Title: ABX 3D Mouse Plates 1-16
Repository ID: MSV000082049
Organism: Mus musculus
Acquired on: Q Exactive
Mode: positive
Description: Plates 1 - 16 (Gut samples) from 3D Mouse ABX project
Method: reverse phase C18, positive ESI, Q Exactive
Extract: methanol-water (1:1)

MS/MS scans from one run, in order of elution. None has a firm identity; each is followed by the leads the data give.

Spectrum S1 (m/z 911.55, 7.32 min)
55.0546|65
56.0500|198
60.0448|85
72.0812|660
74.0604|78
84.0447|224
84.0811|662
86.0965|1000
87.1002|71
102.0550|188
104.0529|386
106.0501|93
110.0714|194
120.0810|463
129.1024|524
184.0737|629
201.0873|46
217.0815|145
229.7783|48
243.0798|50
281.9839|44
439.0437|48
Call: By mass alone: 129.1024 C6H13N2O+, 120.0810 C8H10N+, 110.0714 C5H8N3+, 106.0501 C3H8NO3+, 102.0550 C4H8NO2+, 86.0965 C5H12N+, 84.0811 C5H10N+, 84.0447 C4H6NO+, 74.0604 C3H8NO+, 72.0812 C4H10N+, 60.0448 C2H6NO+, 56.0500 C3H6N+, 55.0546 C4H7+. Commonly read as 120.0810 (phenylalanine immonium), 110.0714 (histidine immonium), 84.0811 (lysine or pipecolate immonium), though other structures fit. No formula scored well. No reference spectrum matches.

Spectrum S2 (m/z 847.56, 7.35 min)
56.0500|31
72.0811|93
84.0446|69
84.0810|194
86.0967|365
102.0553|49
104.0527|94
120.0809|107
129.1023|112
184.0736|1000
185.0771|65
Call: By mass alone: 129.1023 C6H13N2O+, 120.0809 C8H10N+, 86.0967 C5H12N+, 84.0810 C5H10N+, 84.0446 C4H6NO+, 72.0811 C4H10N+. Commonly read as 84.0810 (lysine or pipecolate immonium), though other structures fit. No formula scored well. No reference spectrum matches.

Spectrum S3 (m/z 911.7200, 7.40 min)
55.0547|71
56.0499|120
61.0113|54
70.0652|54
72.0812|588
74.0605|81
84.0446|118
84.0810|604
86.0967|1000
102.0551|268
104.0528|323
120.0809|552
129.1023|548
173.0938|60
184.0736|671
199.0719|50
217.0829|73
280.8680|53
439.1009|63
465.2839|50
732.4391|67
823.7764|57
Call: By mass alone: 129.1023 C6H13N2O+, 120.0809 C8H10N+, 102.0551 C4H8NO2+, 86.0967 C5H12N+, 84.0810 C5H10N+, 84.0446 C4H6NO+, 74.0605 C3H8NO+, 72.0812 C4H10N+, 70.0652 C4H8N+, 56.0499 C3H6N+, 55.0547 C4H7+. Commonly read as 120.0809 (phenylalanine immonium), 84.0810 (lysine or pipecolate immonium), though other structures fit. No formula scored well. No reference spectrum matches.

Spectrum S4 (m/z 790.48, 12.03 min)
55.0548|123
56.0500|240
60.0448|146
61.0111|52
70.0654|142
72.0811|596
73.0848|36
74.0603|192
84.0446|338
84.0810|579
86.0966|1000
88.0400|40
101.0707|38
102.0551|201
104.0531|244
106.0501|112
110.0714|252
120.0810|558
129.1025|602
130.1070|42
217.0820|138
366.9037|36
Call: By mass alone: 129.1025 C6H13N2O+, 120.0810 C8H10N+, 110.0714 C5H8N3+, 106.0501 C3H8NO3+, 102.0551 C4H8NO2+, 86.0966 C5H12N+, 84.0810 C5H10N+, 84.0446 C4H6NO+, 74.0603 C3H8NO+, 72.0811 C4H10N+, 70.0654 C4H8N+, 60.0448 C2H6NO+, 56.0500 C3H6N+, 55.0548 C4H7+. Commonly read as 120.0810 (phenylalanine immonium), 110.0714 (histidine immonium), 86.0966 (leucine or isoleucine immonium), though other structures fit. No formula scored well. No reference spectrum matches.
